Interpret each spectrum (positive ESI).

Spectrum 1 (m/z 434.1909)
strong (>30%): 104.107 [C5H14NO+] 375.118 [C14H25NaO8P+ loss of C3H9N]
medium (5-30%): 86.097 [C5H12N+] 146.982 [C2H5NaO4P+] 251.125 [C12H20NaO4+] 376.123 434.193 [precursor]
weak (<5%): 109.101 229.143
Result: A weak lead: LPC 9:1;O, C17H34NO8P, [M+Na]+. Retention time: 160 s.

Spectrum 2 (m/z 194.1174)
strong (>30%): 135.044 [C8H7O2+ loss of C3H9N] 194.118 [precursor]
medium (5-30%): 58.066 [C3H8N+]
weak (<5%): 107.049 [C7H7O+ loss of C4H9NO] 136.048
Result: Tentatively (4-carboxyphenyl)methyl-trimethylazanium, C[N+](C)(C)Cc1ccc(C(=O)O)cc1 (C11H16NO2, [M]+). Retention time: 160 s.
Structure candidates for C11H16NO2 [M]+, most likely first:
- (4-carboxyphenyl)methyl-trimethylazanium, C[N+](C)(C)Cc1ccc(C(=O)O)cc1 (0.58)
- (3-carboxyphenyl)methyl-trimethylazanium, C[N+](C)(C)Cc1cccc(C(=O)O)c1 (0.06)
- something else (0.36)

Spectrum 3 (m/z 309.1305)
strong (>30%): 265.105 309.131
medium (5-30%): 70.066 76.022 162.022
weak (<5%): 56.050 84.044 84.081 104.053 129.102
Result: Formula candidates: C12H25N2O3S2+, score 0.63; C12H17N6O4+, score 0.27. The first would be C12H24N2O3S2 as [M+H]+. If C12H25N2O3S2+: main product ions: 265.105 C10H21N2O2S2+, 162.022 C5H8NO3S+, 129.102 C6H13N2O+, 104.053 C4H10NS+, 84.081 C5H10N+, 84.044 C4H6NO+, 76.022 C2H6NS+, 70.066 C4H8N+, 56.050 C3H6N+. Retention time: 167 s.

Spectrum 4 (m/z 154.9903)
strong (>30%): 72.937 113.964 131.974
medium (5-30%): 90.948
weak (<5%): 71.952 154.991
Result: Likely inorganic or metal-containing ion. Retention time: 157 s.

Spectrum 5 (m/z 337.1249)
strong (>30%): 337.125 [precursor]
weak (<5%): 95.085 [C7H11+] 110.082 208.812 319.115 [C15H20NaO6+ loss of H2O]
Result: Ion formula probably C15H22NaO7+. Retention time: 161 s.

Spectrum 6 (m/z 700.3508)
strong (>30%): 70.065 [C4H8N+] 86.097 [C5H12N+] 244.129 [C10H18N3O4+] 344.145
medium (5-30%): 84.044 [C4H6NO+] 84.081 [C5H10N+] 94.900 129.103 [C6H13N2O+] 229.118 [C10H17N2O4+] 604.666
Result: Ion formula probably C30H50N7O12+. Retention time: 165 s.

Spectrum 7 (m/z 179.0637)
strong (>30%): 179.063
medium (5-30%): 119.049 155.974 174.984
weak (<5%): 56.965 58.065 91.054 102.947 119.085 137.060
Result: By mass alone: 119.085 C9H11+, 91.054 C7H7+. Retention time: 159 s.

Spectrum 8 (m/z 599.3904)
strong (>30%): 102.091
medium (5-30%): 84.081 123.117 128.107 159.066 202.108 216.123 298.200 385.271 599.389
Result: Formula candidates: C31H55N2O9+, score 0.54. If C31H55N2O9+: main product ions: 385.271 C20H37N2O5+, 298.200 C16H28NO4+, 216.123 C10H18NO4+, 202.108 C9H16NO4+, 159.066 C7H11O4+, 128.107 C7H14NO+, 123.117 C9H15+, 102.091 C5H12NO+, 84.081 C5H10N+. Retention time: 157 s.

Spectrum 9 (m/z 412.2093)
strong (>30%): 104.107 [C5H14NO+] 184.073 [C5H15NO4P+]
medium (5-30%): 60.081 [C3H10N+] 86.097 [C5H12N+] 125.000 [C2H6O4P+] 412.210 [precursor]
weak (<5%): 394.201 [C17H33NO7P+ loss of H2O]
Result: A weak lead: LPC 9:1;O, C17H34NO8P, [M+H]+. Retention time: 164 s.

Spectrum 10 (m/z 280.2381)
strong (>30%): 209.165 [C12H21N2O+ loss of C4H9N] 280.238 [precursor]
medium (5-30%): 72.081 [C4H10N+]
weak (<5%): 111.984 126.022 163.039 210.169 249.897
Result: Ion formula probably C16H30N3O+. Retention time: 154 s.

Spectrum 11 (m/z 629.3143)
strong (>30%): 70.065 [C4H8N+] 86.097 [C5H12N+] 173.092 [C7H13N2O3+] 344.145
medium (5-30%): 201.125 229.119 429.232
weak (<5%): 71.069 114.003 183.112
Result: Likely formula C27H44N6O11 ([M+H]+, ion C27H45N6O11+). Retention time: 158 s.

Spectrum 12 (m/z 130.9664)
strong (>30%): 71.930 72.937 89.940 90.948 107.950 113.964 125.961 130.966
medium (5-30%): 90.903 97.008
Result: Likely iron adduct ion: FeC2H5NO2+. Retention time: 155 s.

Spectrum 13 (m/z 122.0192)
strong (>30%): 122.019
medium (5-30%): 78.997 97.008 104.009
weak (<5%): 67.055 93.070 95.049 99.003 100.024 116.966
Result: Precursor loses H2O to 104.009. Retention time: 156 s.

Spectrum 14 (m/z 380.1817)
strong (>30%): 120.081 [C8H10N+]
medium (5-30%): 70.066 [C4H8N+] 72.081 [C4H10N+] 118.086 [C5H12NO2+] 217.097 [C12H13N2O2+] 233.114 [C9H17N2O5+] 235.108 [C12H15N2O3+] 263.102 [C13H15N2O4+]
weak (<5%): 191.117 [C11H15N2O+] 344.293
Result: Likely Phe-Asp-Val, CC(C)C(NC(=O)C(CC(=O)O)NC(=O)C(N)Cc1ccccc1)C(=O)O or a close isomer (C18H25N3O6, [M+H]+). Retention time: 159 s.
Structure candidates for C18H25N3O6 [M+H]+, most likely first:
- Phe-Asp-Val, CC(C)C(NC(=O)C(CC(=O)O)NC(=O)C(N)Cc1ccccc1)C(=O)O (0.71)
- something else (0.29)

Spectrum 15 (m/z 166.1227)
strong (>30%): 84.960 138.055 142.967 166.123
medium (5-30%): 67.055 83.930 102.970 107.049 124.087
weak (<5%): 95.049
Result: Ion formula probably C10H16NO+. The call may need more than this one scan. Much of the strong signal is not assigned to this ion. Retention time: 159 s.

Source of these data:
Organism or sample type: Mus musculus
Acquired on: Q Exactive
Preparation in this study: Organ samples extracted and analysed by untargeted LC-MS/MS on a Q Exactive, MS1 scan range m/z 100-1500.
Material: lung
Sex: female
Title: ABX 3D Mouse Plates 22-28
Tags: 3DMouse
